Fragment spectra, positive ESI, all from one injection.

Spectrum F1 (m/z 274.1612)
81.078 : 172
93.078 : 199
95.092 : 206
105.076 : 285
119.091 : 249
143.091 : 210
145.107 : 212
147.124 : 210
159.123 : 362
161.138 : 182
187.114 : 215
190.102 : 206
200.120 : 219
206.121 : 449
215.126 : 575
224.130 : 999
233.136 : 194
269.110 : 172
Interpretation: Fragments with one fitting formula: 147.124 C5H15N4O+. No formula scored well. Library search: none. Retention time: 307 s.

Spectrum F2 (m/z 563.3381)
85.036 : 93
121.107 : 58
126.028 : 250
135.123 : 55
144.108 : 94
162.118 : 44
277.221 : 205 (C15H33O2S+)
278.224 : 41
361.238 : 33 (C17H33N2O6+)
379.251 : 73
384.224 : 48 (C20H34NO4S+)
402.234 : 50 (C20H36NO5S+)
437.340 : 117
438.324 : 659
439.328 : 196
440.329 : 32
561.333 : 49
563.339 : 999
Interpretation: C27H51N2O8S+; most likely C27H50N2O8S as [M+H]+. No structure assigned. Estimated probability 0.72. Retention time: 305 s.
Ranked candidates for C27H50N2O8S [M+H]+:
- C[N+](C)(C)CC(CC(=O)[O-])OC(=O)CCCCCCCC=CCCCCCCCC(=O)NCCS(=O)(=O)O (in silico), p=18%
- none of these, p=82%

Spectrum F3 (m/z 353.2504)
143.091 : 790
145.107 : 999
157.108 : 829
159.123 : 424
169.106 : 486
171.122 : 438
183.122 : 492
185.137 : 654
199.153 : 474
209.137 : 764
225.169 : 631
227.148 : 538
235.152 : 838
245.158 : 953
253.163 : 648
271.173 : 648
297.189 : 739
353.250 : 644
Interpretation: Ion formula probably C24H33O2+. A better scan would help confirm this. Much of the strong signal is not assigned to this ion. Retention time: 306 s.

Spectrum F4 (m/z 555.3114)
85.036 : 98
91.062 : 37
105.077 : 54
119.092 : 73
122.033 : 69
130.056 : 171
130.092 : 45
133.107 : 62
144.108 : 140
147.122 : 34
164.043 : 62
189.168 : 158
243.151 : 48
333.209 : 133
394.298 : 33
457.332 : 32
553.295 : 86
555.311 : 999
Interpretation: Neutral losses: H3PO4 to 457.332. No formula scored well. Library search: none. Retention time: 317 s.

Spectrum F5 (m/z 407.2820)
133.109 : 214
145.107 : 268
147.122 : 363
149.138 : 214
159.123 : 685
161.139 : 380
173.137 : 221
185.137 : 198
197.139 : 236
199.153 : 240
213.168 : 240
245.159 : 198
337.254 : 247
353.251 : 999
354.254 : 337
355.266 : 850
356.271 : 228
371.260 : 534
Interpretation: The ion is C24H39O5+. A better scan would help confirm this. Much of the strong signal is not assigned to this ion. Retention time: 316 s.

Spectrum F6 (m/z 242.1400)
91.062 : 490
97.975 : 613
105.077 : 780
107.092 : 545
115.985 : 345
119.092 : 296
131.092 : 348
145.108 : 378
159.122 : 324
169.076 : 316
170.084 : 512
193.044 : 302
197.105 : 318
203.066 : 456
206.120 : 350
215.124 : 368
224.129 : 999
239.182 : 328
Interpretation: Ion formula probably C12H20NO4+. A better scan would help confirm this. Much of the strong signal is not assigned to this ion. Retention time: 323 s.

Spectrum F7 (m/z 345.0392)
86.997 : 38
95.094 : 47
155.148 : 36
159.124 : 49
222.192 : 62
239.151 : 146
240.037 : 33
240.237 : 48
241.047 : 658
242.049 : 68
243.046 : 35
258.009 : 468
259.011 : 38
260.004 : 48
299.035 : 999 (C15H11N2OS2+ loss of CH2O2)
300.039 : 152
301.032 : 88
345.040 : 408 (C16H13N2O3S2+ (precursor))
Interpretation: C16H13N2O3S2+; most likely C16H12N2O3S2 as [M+H]+. No structure assigned. Estimated probability 0.78. Retention time: 321 s.
Ranked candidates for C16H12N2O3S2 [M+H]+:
- COc1ccc2c(ccc3nc(C4=NC(C(=O)O)CS4)sc32)c1 (in silico), p=9%
- O=C(O)C1CSC(C2=NC3=CC(C=c4cc(O)ccc4=C3)S2)=N1, p=3%
- none of these, p=88%

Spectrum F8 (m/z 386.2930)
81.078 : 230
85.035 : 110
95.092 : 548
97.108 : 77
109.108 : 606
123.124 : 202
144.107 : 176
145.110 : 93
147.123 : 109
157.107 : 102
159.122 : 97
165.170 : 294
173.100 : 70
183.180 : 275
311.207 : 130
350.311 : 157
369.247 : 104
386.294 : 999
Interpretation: Ion formula probably C21H40NO5+. A better scan would help confirm this. Much of the strong signal is not assigned to this ion. Retention time: 333 s.

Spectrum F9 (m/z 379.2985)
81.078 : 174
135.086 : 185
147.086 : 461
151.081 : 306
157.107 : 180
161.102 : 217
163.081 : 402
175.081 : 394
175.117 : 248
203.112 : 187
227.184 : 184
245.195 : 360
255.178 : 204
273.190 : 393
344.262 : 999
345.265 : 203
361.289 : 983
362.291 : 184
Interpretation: Ion formula probably C22H39N2O3+. A better scan would help confirm this. Much of the strong signal is not assigned to this ion. Retention time: 303 s.

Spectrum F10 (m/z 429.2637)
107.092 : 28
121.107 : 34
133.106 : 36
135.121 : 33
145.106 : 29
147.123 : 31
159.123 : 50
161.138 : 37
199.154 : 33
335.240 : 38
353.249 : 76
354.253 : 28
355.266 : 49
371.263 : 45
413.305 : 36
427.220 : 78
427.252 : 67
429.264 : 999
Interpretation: The ion is C24H38NaO5+. Retention time: 306 s.

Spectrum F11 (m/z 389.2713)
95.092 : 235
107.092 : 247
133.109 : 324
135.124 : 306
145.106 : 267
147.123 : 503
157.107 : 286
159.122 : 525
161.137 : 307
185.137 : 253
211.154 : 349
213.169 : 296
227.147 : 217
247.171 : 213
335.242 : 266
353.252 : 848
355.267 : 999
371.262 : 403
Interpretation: The ion is C24H37O4+. A better scan would help confirm this. Much of the strong signal is not assigned to this ion. Retention time: 291 s.

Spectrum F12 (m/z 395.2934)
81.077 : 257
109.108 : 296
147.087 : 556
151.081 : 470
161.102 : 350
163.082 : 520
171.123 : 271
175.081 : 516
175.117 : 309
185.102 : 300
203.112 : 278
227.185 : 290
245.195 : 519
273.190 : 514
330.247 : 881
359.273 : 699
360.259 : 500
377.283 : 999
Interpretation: Ion formula probably C22H39N2O4+. A better scan would help confirm this. Much of the strong signal is not assigned to this ion. Retention time: 298 s.

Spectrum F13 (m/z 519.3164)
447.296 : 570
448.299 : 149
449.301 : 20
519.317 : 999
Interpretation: C24H48NaO10+; most likely C24H48O10 as [M+Na]+. No structure assigned. Class: Carboxylic acids and derivatives. Estimated probability 0.85. Retention time: 310 s.
Ranked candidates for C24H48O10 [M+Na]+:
- CC(O)COC(C)COC(C)COC(C)COC(C)COC(C)COC(C)COCCC(=O)O, p=22%
- CC(O)COC(C)COC(C)COC(C)COC(C)COC(C)COC(C)COC(C)C(=O)O (in silico), p=4%
- CCCCCCCOCCOCCOCCOCCOCCOCCOCCOCCC(=O)O, p=3%
- CC(CO)OCC(C)OCC(C)OCC(C)OCC(C)OCC(C)OCC(C)OCCC(=O)O (in silico), p=3%
- none of these, p=68%

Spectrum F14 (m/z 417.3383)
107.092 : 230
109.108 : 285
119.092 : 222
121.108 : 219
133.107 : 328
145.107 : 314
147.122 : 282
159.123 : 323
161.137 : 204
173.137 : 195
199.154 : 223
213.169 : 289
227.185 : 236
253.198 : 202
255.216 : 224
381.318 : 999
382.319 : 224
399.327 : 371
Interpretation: The ion is C27H45O3+. Much of the strong signal is not assigned to this ion. Retention time: 295 s.

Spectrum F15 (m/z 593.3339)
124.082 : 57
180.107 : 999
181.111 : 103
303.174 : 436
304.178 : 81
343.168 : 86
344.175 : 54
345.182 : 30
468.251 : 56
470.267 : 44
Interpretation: The ion is C33H45N4O6+. Retention time: 330 s.

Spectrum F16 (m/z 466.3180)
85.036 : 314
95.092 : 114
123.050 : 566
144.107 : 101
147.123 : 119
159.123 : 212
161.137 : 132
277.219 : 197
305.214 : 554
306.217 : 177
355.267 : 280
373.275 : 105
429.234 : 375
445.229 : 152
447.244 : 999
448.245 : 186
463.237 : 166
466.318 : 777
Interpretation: Ion formula probably C26H44NO6+. A better scan would help confirm this. Much of the strong signal is not assigned to this ion. Retention time: 318 s.

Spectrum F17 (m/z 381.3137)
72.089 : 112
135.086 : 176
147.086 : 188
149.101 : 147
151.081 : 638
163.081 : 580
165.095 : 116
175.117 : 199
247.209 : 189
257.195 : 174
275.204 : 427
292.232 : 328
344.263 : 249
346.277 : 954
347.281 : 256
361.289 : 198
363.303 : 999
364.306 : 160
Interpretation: Ion formula probably C22H41N2O3+. Much of the strong signal is not assigned to this ion. Retention time: 318 s.

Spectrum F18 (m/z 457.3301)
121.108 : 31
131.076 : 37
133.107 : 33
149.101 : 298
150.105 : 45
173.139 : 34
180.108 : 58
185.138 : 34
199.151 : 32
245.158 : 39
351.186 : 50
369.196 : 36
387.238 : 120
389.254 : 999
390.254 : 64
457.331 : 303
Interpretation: Ion formula probably C27H46NaO4+. This ion alone may not settle the call. Much of the strong signal is not assigned to this ion. Retention time: 297 s.

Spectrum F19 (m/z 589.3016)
299.142 : 236
343.169 : 508
344.174 : 173
346.195 : 109 (C22H24N3O+)
348.210 : 165 (C22H26N3O+)
392.198 : 99 (C23H26N3O3+)
405.208 : 66
406.212 : 144
421.237 : 162
462.204 : 151 (C26H28N3O5+)
463.210 : 155
464.220 : 999 (C26H30N3O5+)
465.226 : 801 (C28H33O6+)
466.234 : 907 (C26H32N3O5+)
467.239 : 238
468.246 : 57
587.284 : 58
589.303 : 262 (C33H41N4O6+ (precursor))
Interpretation: C33H41N4O6+; most likely C33H40N4O6 as [M+H]+. No structure assigned. Class: Tetrapyrroles and derivatives. Estimated probability 0.85. Retention time: 295 s.
Ranked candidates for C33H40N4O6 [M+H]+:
- CC=C1C(=CC2=NC(=Cc3[nH]c(CC4NC(=O)C(CC)=C4C)c(C)c3CCC(=O)O)C(CCC(=O)O)=C2C)NC(=O)C1C (in silico), p=13%
- none of these, p=87%

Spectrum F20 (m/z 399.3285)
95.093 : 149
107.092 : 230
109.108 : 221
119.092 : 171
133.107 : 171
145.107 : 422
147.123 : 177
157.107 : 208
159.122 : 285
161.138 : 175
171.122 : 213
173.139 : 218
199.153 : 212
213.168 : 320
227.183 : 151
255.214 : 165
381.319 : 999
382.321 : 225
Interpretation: Ion formula probably C27H43O2+. A better scan would help confirm this. Much of the strong signal is not assigned to this ion. Retention time: 294 s.

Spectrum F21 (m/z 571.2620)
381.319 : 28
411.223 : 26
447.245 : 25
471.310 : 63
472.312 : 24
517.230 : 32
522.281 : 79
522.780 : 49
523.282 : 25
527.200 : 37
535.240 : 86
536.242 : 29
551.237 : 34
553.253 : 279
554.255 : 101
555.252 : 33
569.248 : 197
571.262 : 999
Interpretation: Neutral losses: H2O to 553.253, 2 H2O to 535.240, 3 H2O to 517.230. No formula scored well. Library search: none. Retention time: 295 s.

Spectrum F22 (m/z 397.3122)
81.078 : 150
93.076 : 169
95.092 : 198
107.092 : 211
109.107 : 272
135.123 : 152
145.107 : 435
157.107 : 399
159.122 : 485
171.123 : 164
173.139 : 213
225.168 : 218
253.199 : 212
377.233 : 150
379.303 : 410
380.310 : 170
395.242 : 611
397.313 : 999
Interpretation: The ion is C27H41O2+. Much of the strong signal is not assigned to this ion. Retention time: 291 s.

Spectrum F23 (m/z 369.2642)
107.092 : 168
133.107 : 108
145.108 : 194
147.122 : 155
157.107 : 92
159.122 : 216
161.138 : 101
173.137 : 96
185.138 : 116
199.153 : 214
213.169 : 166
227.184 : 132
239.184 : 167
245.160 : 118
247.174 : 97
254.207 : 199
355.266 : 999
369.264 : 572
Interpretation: Ion formula probably C21H37O5+. This ion alone may not settle the call. Much of the strong signal is not assigned to this ion. Retention time: 331 s.

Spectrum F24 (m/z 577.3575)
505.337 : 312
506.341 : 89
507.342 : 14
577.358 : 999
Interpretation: C27H54NaO11+; most likely C27H54O11 as [M+Na]+. No structure assigned. Class: Organooxygen compounds. This ion alone may not settle the call. Estimated probability 0.87. Retention time: 327 s.

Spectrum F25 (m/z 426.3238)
121.108 : 39
133.108 : 43
145.108 : 72
147.121 : 69
159.123 : 106
161.138 : 75
175.153 : 44
199.154 : 68
213.169 : 79
227.182 : 36
245.159 : 53
247.172 : 42
337.255 : 46 (C24H33O+ loss of H11NO4)
355.267 : 999 (C24H35O2+ loss of H9NO3)
356.269 : 218
357.273 : 42
373.278 : 96 (C24H37O3+ loss of 2 H2O + NH3)
411.223 : 111
Interpretation: [M+NH4]+ of C24H40O5; probably cholic acid, CC(CCC(=O)O)C1CCC2C3C(O)CC4CC(O)CCC4(C)C3CC(O)C12C or a near isomer. A better scan would help confirm this. Estimated probability 0.72. Retention time: 331 s.
Ranked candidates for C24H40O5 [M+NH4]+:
- cholic acid, CC(CCC(=O)O)C1CCC2C3C(O)CC4CC(O)CCC4(C)C3CC(O)C12C, p=10%
- 1,3,12-Trihydroxycholan-24-oic acid, CC(CCC(=O)O)C1CCC2C3CCC4CC(O)CC(O)C4(C)C3CC(O)C12C, p=5%
- CC(CCC(=O)O)C1CC(O)C2C3CCC4CC(O)CCC4(C)C3C(O)CC12C, p=3%
- none of these, p=82%

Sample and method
Species: Mus musculus
Mass spectrometer: impact
Run details: time: day 35 post-infection; method: LC-MS C18 positive ESI, maXis Impact; material: feces; latitude and longitude as deposited: 32.84 N, 117.26 W; health: Chagas disease (infected); extract: 50% methanol; infection phase: post; treatment: Trypanosoma cruzi infection (CL+Luc)
Tags: Chagas, fecal, Trypanosoma cruzi
